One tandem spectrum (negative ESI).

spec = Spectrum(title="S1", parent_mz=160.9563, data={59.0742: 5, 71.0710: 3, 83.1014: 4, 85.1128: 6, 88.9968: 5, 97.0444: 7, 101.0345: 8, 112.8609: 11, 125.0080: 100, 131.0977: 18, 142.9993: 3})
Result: Ion formula C6H3Cl2O-; adduct and structure open. A better scan would help confirm this. Much of the strong signal is not assigned to this ion. RT 2695 s. Collision energy 35.

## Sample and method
Listed for the study as a whole: Jatropha curcas, blank sample
Acquired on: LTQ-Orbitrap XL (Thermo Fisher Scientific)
Sample metadata: organism: Jatropha curcas; dev stage: stage 3; tissue: fruit; isolate: KDRI2022_SE15_JC0003
Study: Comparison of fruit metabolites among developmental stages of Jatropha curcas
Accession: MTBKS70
